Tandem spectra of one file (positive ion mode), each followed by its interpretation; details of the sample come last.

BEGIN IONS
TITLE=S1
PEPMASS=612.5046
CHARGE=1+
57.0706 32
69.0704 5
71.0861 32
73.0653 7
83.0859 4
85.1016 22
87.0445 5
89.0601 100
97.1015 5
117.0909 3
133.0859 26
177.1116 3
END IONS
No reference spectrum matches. Formula: undetermined. Small ions: 89.0601 C4H9O2+, 87.0445 C4H7O2+, 85.1016 C6H13+, 73.0653 C4H9O+, 71.0861 C5H11+, 57.0706 C4H9+. It comes off at 8.1 min.

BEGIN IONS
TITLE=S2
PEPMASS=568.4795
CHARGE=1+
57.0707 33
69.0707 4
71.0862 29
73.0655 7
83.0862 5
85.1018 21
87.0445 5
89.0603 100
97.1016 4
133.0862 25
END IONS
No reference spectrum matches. Formula: undetermined. Small ions: 89.0603 C4H9O2+, 85.1018 C6H13+, 73.0655 C4H9O+, 71.0862 C5H11+, 57.0707 C4H9+. It comes off at 8.2 min.

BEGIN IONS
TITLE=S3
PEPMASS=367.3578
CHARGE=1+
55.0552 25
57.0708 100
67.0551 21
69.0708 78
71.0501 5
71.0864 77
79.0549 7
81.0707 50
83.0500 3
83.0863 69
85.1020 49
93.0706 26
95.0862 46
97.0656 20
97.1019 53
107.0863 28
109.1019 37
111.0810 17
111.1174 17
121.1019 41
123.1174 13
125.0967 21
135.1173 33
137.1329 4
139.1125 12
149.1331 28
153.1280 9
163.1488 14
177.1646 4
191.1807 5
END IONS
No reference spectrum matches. Formula: undetermined. Small ions: 163.1488 C12H19+, 153.1280 C10H17O+, 149.1331 C11H17+, 139.1125 C9H15O+, 125.0967 C8H13O+, 123.1174 C9H15+, 111.1174 C8H15+, 111.0810 C7H11O+, 109.1019 C8H13+, 107.0863 C8H11+, 97.1019 C7H13+, 97.0656 C6H9O+, 95.0862 C7H11+, 93.0706 C7H9+, 85.1020 C6H13+, 83.0863 C6H11+, 81.0707 C6H9+, 79.0549 C6H7+. It comes off at 8.2 min.

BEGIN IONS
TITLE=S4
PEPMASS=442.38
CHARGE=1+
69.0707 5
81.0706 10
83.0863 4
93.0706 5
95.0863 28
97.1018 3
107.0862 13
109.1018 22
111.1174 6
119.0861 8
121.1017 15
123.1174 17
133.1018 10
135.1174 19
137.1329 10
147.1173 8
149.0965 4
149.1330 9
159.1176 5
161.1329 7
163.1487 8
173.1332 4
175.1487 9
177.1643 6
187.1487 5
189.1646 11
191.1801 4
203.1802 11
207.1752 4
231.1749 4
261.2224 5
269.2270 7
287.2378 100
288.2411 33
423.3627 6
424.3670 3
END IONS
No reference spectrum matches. Formula: undetermined. Small ions: 163.1487 C12H19+, 161.1329 C12H17+, 149.1330 C11H17+, 147.1173 C11H15+, 137.1329 C10H17+, 123.1174 C9H15+, 119.0861 C9H11+, 111.1174 C8H15+, 109.1018 C8H13+, 107.0862 C8H11+, 95.0863 C7H11+, 81.0706 C6H9+. It comes off at 8.2 min.

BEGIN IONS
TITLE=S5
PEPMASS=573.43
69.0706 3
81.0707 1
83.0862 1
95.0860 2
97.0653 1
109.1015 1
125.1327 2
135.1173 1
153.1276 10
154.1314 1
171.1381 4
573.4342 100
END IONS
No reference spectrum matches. Formula: undetermined. Small ions: 153.1276 C10H17O+, 125.1327 C9H17+, 97.0653 C6H9O+, 95.0860 C7H11+, 83.0862 C6H11+, 81.0707 C6H9+, 69.0706 C5H9+. It comes off at 8.2 min.

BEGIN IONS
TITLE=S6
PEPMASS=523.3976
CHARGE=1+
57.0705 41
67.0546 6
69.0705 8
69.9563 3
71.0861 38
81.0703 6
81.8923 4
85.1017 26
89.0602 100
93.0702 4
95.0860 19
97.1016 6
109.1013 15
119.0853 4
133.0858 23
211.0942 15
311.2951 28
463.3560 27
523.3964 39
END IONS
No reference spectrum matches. Formula: undetermined. Small ions: 109.1013 C8H13+, 97.1016 C7H13+, 95.0860 C7H11+, 89.0602 C4H9O2+, 85.1017 C6H13+, 81.0703 C6H9+, 71.0861 C5H11+, 69.0705 C5H9+, 67.0546 C5H7+, 57.0705 C4H9+. It comes off at 8.2 min.

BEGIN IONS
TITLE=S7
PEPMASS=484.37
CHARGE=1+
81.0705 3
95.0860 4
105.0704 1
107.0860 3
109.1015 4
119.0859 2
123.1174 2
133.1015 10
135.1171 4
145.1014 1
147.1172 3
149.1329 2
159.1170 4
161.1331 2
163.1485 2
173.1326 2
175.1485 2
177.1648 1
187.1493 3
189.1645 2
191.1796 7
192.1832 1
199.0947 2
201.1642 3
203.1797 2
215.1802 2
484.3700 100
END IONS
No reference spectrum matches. Formula: undetermined. Small ions: 173.1326 C13H17+, 163.1485 C12H19+, 161.1331 C12H17+, 159.1170 C12H15+, 149.1329 C11H17+, 147.1172 C11H15+, 145.1014 C11H13+, 123.1174 C9H15+, 119.0859 C9H11+, 109.1015 C8H13+, 107.0860 C8H11+, 105.0704 C8H9+, 95.0860 C7H11+, 81.0705 C6H9+. It comes off at 8.3 min.

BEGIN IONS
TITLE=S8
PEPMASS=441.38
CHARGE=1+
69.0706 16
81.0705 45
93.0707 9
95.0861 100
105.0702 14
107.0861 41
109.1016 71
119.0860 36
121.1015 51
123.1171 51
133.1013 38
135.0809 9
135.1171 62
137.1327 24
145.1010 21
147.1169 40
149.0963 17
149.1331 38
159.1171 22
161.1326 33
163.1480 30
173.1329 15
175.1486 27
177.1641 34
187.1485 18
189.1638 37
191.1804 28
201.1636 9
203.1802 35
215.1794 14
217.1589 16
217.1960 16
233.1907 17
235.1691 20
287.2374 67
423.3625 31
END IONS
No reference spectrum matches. Formula: undetermined. Small ions: 173.1329 C13H17+, 163.1480 C12H19+, 161.1326 C12H17+, 159.1171 C12H15+, 149.1331 C11H17+, 149.0963 C10H13O+, 147.1169 C11H15+, 145.1010 C11H13+, 137.1327 C10H17+, 135.0809 C9H11O+, 123.1171 C9H15+, 119.0860 C9H11+, 109.1016 C8H13+, 107.0861 C8H11+, 105.0702 C8H9+, 95.0861 C7H11+, 93.0707 C7H9+, 81.0705 C6H9+, 69.0706 C5H9+. It comes off at 8.4 min.

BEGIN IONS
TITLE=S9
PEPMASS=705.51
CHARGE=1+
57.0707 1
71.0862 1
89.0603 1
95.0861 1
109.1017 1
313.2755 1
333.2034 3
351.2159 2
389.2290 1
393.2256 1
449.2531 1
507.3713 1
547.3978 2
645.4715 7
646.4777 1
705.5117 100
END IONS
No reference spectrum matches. Formula: undetermined. Small ions: 109.1017 C8H13+, 95.0861 C7H11+, 89.0603 C4H9O2+, 71.0862 C5H11+, 57.0707 C4H9+. It comes off at 8.4 min.

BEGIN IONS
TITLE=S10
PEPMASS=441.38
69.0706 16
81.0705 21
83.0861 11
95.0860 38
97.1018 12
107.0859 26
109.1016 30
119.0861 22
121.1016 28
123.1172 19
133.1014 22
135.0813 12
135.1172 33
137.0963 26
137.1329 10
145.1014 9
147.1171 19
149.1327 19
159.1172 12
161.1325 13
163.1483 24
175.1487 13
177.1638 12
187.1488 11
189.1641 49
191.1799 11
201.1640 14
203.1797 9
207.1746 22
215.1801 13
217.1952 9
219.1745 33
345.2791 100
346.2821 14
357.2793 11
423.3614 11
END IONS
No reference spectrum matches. Formula: undetermined. Small ions: 163.1483 C12H19+, 161.1325 C12H17+, 159.1172 C12H15+, 149.1327 C11H17+, 147.1171 C11H15+, 145.1014 C11H13+, 137.1329 C10H17+, 137.0963 C9H13O+, 135.0813 C9H11O+, 123.1172 C9H15+, 119.0861 C9H11+, 109.1016 C8H13+, 107.0859 C8H11+, 97.1018 C7H13+, 95.0860 C7H11+, 83.0861 C6H11+, 81.0705 C6H9+, 69.0706 C5H9+. It comes off at 8.4 min.

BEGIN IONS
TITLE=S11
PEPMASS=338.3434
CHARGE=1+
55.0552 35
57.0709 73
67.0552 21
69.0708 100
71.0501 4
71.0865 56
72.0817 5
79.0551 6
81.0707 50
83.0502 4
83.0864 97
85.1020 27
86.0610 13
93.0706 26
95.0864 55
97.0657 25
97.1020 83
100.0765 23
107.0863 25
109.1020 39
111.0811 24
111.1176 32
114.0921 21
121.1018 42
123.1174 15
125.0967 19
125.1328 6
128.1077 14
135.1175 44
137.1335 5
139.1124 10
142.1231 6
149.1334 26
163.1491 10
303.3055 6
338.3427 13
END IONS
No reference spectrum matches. Formula: undetermined. Small ions: 142.1231 C8H16NO+, 139.1124 C9H15O+, 128.1077 C7H14NO+, 125.1328 C9H17+, 125.0967 C8H13O+, 123.1174 C9H15+, 114.0921 C6H12NO+, 111.1176 C8H15+, 111.0811 C7H11O+, 109.1020 C8H13+, 107.0863 C8H11+, 100.0765 C5H10NO+, 97.1020 C7H13+, 97.0657 C6H9O+, 95.0864 C7H11+, 93.0706 C7H9+, 85.1020 C6H13+, 81.0707 C6H9+. It comes off at 8.4 min.

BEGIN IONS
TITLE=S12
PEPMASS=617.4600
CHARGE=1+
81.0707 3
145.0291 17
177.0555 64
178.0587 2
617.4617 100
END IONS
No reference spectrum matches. Formula: undetermined. It comes off at 8.4 min.

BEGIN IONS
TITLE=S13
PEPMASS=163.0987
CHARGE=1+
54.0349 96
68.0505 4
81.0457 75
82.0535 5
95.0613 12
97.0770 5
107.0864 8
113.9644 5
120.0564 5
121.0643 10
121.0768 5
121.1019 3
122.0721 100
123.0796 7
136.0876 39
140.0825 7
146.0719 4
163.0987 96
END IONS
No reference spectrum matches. Formula: undetermined. Small ions: 121.0768 C7H9N2+, 107.0864 C8H11+. It comes off at 8.5 min.

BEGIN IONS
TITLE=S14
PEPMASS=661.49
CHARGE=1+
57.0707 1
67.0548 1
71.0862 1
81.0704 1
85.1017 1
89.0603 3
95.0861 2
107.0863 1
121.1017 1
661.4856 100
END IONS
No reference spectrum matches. Formula: undetermined. Small ions: 107.0863 C8H11+, 95.0861 C7H11+, 89.0603 C4H9O2+, 85.1017 C6H13+, 81.0704 C6H9+, 71.0862 C5H11+, 67.0548 C5H7+. It comes off at 8.5 min.

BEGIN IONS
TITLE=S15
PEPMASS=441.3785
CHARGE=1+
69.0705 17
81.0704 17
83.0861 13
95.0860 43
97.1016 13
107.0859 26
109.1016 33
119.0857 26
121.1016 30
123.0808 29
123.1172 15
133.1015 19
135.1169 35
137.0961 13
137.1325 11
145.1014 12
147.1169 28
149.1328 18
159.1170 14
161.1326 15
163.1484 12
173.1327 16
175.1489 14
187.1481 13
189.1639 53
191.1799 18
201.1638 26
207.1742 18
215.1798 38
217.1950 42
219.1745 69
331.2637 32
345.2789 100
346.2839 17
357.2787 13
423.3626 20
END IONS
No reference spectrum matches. Formula: undetermined. Small ions: 173.1327 C13H17+, 163.1484 C12H19+, 161.1326 C12H17+, 159.1170 C12H15+, 149.1328 C11H17+, 147.1169 C11H15+, 145.1014 C11H13+, 137.1325 C10H17+, 123.1172 C9H15+, 123.0808 C8H11O+, 119.0857 C9H11+, 109.1016 C8H13+, 107.0859 C8H11+, 97.1016 C7H13+, 95.0860 C7H11+, 83.0861 C6H11+, 81.0704 C6H9+, 69.0705 C5H9+. It comes off at 8.5 min.

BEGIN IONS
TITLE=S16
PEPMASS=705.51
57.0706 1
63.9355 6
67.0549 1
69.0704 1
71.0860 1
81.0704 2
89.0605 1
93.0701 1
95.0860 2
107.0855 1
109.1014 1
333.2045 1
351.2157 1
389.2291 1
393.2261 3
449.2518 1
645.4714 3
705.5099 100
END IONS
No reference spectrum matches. Formula: undetermined. Small ions: 109.1014 C8H13+, 107.0855 C8H11+, 95.0860 C7H11+, 93.0701 C7H9+, 89.0605 C4H9O2+, 81.0704 C6H9+, 71.0860 C5H11+, 69.0704 C5H9+, 67.0549 C5H7+, 57.0706 C4H9+. It comes off at 8.5 min.

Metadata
Sample origin: Euphorbiaceae
MS platform: Q-Exactive Plus
Preparation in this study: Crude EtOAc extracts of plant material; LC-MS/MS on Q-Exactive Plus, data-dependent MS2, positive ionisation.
Extract: ethyl acetate
Setting: New Caledonia
Method: Q-Exactive Plus, ddMS2, positive mode
Material: plant crude extract
Title: New Caledonian Euphorbiaceae part2
